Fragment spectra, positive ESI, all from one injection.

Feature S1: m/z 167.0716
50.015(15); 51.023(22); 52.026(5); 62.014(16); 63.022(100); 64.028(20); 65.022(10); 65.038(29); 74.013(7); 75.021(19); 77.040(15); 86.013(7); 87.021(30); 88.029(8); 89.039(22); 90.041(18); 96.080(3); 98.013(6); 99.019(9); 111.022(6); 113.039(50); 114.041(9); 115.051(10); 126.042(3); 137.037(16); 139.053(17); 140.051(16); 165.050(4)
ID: By mass alone: 113.039 C9H5+, 89.039 C7H5+, 51.023 C4H3+. No formula scored well. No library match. RT 1.7 min.

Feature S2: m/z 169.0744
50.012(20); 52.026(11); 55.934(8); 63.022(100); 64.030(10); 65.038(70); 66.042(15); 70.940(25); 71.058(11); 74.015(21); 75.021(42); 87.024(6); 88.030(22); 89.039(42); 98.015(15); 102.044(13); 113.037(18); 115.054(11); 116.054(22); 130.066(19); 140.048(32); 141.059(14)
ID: [M+H]+ of C11H8N2; best candidate, uncertain: Norharman, c1ccc2c(c1)[nH]c1cnccc12. RT 1.1 min.
Peaks:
  m/z 140.048 C10H6N+ (loss of CH3N)
  m/z 130.066 C9H8N+ (loss of C2HN)
  m/z 115.054 C9H7+ (loss of C2H2N2)
  m/z 113.037 C9H5+ (loss of C2H4N2)
  m/z 89.039 C7H5+ (loss of C4H4N2)
  m/z 65.038 C5H5+
  m/z 63.022 C5H3+
Candidates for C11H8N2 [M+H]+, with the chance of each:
  Norharman, c1ccc2c(c1)[nH]c1cnccc12 (0.50)
  C1=Cc2c[nH]c3cccc(c23)C=N1 (0.04)
  none of these (0.46)

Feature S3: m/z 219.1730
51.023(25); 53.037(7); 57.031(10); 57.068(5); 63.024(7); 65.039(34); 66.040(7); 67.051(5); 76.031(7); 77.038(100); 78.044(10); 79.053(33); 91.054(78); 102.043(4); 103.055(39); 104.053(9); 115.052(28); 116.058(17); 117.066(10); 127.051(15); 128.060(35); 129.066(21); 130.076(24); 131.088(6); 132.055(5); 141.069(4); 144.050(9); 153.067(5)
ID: Ion C15H23O+, likely [M+H]+ of C15H22O; structure open. RT 1.7 min.
Peaks:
  m/z 115.052 C9H7+
  m/z 103.055 C8H7+
  m/z 91.054 C7H7+
  m/z 79.053 C6H7+
  m/z 77.038 C6H5+
  m/z 65.039 C5H5+
  m/z 63.024 C5H3+
  m/z 57.068 C4H9+
  m/z 53.037 C4H5+
  m/z 51.023 C4H3+

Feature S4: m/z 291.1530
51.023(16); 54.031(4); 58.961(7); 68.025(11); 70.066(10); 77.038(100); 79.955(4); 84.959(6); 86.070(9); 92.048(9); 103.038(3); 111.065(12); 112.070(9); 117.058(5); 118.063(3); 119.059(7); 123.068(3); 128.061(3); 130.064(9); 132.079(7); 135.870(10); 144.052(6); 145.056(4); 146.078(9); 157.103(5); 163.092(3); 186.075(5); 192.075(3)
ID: By mass alone: 86.070 C3H8N3+, 70.066 C4H8N+, 51.023 C4H3+. No formula scored well. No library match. RT 1.0 min.

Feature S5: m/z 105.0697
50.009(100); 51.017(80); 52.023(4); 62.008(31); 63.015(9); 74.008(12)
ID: Ion formula C8H9+; adduct and structure open. Much of the strong signal is not assigned to this ion. RT 1.9 min.

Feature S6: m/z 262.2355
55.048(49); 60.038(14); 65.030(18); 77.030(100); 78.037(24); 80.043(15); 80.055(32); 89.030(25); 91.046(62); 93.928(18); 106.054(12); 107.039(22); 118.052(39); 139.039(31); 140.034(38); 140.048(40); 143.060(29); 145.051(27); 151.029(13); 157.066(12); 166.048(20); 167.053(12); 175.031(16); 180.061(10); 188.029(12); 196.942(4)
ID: Ion formula C14H32NO3+; adduct and structure open. A better scan would help confirm this. Much of the strong signal is not assigned to this ion. RT 1.4 min.

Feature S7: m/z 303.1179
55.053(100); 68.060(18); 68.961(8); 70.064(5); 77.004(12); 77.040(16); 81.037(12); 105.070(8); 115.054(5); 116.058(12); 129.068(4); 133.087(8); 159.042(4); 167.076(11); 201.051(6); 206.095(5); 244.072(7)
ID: By mass alone: 70.064 C4H8N+, 55.053 C4H7+. No formula scored well. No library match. RT 1.5 min.

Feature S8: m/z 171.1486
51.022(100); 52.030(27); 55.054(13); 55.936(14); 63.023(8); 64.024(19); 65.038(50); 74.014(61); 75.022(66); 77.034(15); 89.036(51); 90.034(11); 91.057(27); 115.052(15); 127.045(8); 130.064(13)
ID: Ion C9H19N2O+, likely [M+H]+ of C9H18N2O; structure open. A better scan would help confirm this. RT 1.6 min.
Peaks:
  m/z 65.038 C5H5+
  m/z 63.023 C5H3+
  m/z 55.054 C4H7+
  m/z 51.022 C4H3+

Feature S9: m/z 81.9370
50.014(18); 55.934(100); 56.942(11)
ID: Reads as inorganic or metal-containing ion. A better scan would help confirm this. RT 0.9 min.

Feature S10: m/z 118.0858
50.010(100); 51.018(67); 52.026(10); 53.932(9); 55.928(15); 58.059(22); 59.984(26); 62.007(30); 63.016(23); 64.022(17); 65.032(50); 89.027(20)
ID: Ion formula C5H12NO2+; adduct and structure open. A better scan would help confirm this. Much of the strong signal is not assigned to this ion. RT 1.4 min.

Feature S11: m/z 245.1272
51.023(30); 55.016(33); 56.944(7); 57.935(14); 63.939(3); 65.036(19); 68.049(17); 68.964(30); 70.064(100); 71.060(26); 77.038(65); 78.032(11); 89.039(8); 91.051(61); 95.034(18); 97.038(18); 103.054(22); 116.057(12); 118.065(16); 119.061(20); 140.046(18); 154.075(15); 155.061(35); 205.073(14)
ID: Tentative composition C14H17N2O2+. RT 1.3 min.
Peaks:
  m/z 155.061 C10H7N2+ (loss of C4H10O2)
  m/z 119.061 C7H7N2+
  m/z 118.065 C8H8N+
  m/z 103.054 C8H7+
  m/z 97.038 C4H5N2O+
  m/z 91.051 C2H7N2O2+
  m/z 89.039 C7H5+
  m/z 78.032 C5H4N+
  m/z 77.038 C6H5+
  m/z 71.060 C3H7N2+
  m/z 70.064 C4H8N+
  m/z 68.049 C4H6N+
  m/z 51.023 C4H3+

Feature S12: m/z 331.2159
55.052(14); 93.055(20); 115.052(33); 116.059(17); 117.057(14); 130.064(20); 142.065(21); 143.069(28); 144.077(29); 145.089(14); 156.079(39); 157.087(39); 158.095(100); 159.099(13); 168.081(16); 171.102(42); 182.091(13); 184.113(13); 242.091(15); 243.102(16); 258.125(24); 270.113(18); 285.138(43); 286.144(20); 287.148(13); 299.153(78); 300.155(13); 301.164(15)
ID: [M]+ of C23H27N2; best candidate, uncertain: CN1C(=CC2=[N+](C)c3ccccc3C2(C)C)C(C)(C)c2ccccc21. RT 1.8 min.

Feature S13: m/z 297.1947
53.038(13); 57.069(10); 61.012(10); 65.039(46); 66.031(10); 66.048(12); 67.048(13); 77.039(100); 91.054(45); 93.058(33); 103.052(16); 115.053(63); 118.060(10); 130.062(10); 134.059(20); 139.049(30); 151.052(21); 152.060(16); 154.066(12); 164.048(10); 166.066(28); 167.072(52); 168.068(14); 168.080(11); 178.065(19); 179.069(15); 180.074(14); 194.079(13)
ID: Ion C19H25N2O+, likely [M+H]+ of C19H24N2O; structure open. RT 1.6 min.
Peaks:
  m/z 168.080 C12H10N+
  m/z 166.066 C12H8N+
  m/z 154.066 C11H8N+
  m/z 151.052 C12H7+
  m/z 134.059 C8H8NO+
  m/z 115.053 C9H7+
  m/z 91.054 C7H7+
  m/z 77.039 C6H5+
  m/z 65.039 C5H5+
  m/z 57.069 C4H9+
  m/z 53.038 C4H5+

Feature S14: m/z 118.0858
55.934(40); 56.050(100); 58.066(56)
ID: Ion formula C5H12NO2+; adduct and structure open. RT 1.0 min.
Peaks:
  m/z 58.066 C3H8N+ (loss of C2H4O2)
  m/z 56.050 C3H6N+ (loss of C2H6O2)

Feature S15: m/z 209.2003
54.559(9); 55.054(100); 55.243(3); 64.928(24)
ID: Ion formula C13H25N2+; adduct and structure open. A better scan would help confirm this. RT 1.5 min.
Peaks:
  m/z 55.054 C4H7+

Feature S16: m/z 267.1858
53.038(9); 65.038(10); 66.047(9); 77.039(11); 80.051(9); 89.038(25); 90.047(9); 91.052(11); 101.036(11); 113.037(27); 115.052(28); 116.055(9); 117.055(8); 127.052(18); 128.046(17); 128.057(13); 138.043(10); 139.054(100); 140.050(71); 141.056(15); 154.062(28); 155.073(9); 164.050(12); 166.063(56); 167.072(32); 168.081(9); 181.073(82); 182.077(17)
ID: Probably not a sample metabolite as such: calcium adduct ion, CaC14H29NO+. RT 1.7 min.

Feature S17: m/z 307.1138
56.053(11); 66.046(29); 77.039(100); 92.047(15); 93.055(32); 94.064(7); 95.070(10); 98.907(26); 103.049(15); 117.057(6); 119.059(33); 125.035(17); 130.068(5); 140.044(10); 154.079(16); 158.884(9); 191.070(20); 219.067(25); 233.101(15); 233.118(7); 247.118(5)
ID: By mass alone: 140.044 C5H6N3O2+, 77.039 C6H5+. Candidate ion formulas, none certain: C12H15N6O4+, score 0.15. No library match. RT 1.2 min.

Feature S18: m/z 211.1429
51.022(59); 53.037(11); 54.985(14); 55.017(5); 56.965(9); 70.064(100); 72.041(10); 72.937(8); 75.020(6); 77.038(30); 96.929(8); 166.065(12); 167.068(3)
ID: Ion C11H19N2O2+, likely [M+H]+ of C11H18N2O2; structure open. RT 1.2 min.
Peaks:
  m/z 77.038 C6H5+
  m/z 70.064 C4H8N+
  m/z 55.017 C3H3O+
  m/z 53.037 C4H5+
  m/z 51.022 C4H3+

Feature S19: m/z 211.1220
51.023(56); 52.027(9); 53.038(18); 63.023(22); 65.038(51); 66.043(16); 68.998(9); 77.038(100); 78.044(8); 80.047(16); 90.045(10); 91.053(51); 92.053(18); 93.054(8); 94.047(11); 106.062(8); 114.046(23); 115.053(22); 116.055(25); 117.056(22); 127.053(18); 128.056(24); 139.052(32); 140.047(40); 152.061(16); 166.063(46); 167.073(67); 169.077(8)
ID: Ion C14H15N2+, likely [M+H]+ of C14H14N2; structure open. RT 1.8 min.
Peaks:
  m/z 166.063 C12H8N+ (loss of C2H7N)
  m/z 139.052 C11H7+ (loss of C3H8N2)
  m/z 127.053 C10H7+ (loss of C4H8N2)
  m/z 115.053 C9H7+ (loss of C5H8N2)
  m/z 91.053 C7H7+
  m/z 77.038 C6H5+
  m/z 65.038 C5H5+
  m/z 63.023 C5H3+
  m/z 53.038 C4H5+
  m/z 51.023 C4H3+
Candidates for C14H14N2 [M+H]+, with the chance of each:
  N,N-diphenylaziridin-1-amine, c1ccc(N(c2ccccc2)N2CC2)cc1 (0.07)
  2-ethenyl-1,1-diphenylhydrazine, C=CNN(c1ccccc1)c1ccccc1 (0.05)
  none of these (0.88)

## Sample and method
Organism or sample type: Antarctic bacteria
MS platform: Agilent QTOF
Treatment: lipopolysaccharide (LPS)
Medium: ES
Title: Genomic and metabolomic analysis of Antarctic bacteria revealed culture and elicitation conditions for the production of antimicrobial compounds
